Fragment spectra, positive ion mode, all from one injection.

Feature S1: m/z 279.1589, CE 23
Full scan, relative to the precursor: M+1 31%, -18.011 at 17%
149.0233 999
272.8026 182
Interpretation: Ion C16H23O4+, likely [M+H]+ of C16H22O4; structure open. Class: Benzene and substituted derivatives. A better scan would help confirm this. Retention 1238 s.
Peaks: 149.0233 C8H5O3+ (loss of C8H18O)
Possible structures for C16H22O4 [M+H]+ (probability): Diisobutyl phthalate, CC(C)COC(=O)c1ccccc1C(=O)OCC(C)C 0.16; Octyl hydrogen phthalate, CCCCCCCCOC(=O)c1ccccc1C(=O)O 0.04; Dibutyl phthalate, CCCCOC(=O)c1ccccc1C(=O)OCCCC 0.03; other 0.77

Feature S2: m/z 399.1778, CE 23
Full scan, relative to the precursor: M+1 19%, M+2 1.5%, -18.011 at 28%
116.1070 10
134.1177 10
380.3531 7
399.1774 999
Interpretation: Tentative composition C21H28NaO6+. Another ion of the same compound would help confirm this. Retention 1237 s.

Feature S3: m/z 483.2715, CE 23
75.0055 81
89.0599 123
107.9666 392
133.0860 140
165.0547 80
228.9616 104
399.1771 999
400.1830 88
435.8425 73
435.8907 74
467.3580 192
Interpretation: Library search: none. Formula: undetermined. Retention 1242 s.

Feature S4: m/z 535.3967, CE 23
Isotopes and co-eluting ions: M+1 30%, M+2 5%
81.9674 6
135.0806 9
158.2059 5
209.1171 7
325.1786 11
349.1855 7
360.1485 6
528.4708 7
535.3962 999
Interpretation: Tentative composition C30H56NaO6+. Another ion of the same compound would help confirm this. Retention 1238 s.

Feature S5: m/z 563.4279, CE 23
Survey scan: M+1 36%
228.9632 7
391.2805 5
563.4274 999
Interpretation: Tentative composition C32H60NaO6+. Retention 1244 s.

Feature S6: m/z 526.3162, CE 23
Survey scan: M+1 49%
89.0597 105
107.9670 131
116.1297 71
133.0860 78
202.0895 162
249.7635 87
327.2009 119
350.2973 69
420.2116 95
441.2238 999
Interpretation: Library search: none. Formula: undetermined. Retention 1243 s.

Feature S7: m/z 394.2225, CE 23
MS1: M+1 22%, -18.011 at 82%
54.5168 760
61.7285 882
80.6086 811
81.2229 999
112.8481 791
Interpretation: Tentative composition C21H32NO6+. A better scan would help confirm this. Retention 1237 s.

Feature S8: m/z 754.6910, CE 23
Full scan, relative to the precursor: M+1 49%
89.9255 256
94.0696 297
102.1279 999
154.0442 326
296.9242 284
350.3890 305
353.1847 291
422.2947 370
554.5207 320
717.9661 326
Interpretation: Tentative composition C46H92NO6+. Some main peaks are unassigned, so the spectrum may be mixed. Retention 1240 s.

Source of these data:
Sample origin: Homo sapiens
MS platform: Thermo Orbitrap Exploris 240
This injection: material: cultured fibroblast cells; time: 72 hours post infection; treatment: mock infection; strain: HFF-hTERT fibroblasts; chromatography: Reversed phase; Phenomenex Kinetex C18 (100 x 2.1mm,2.6um)
Data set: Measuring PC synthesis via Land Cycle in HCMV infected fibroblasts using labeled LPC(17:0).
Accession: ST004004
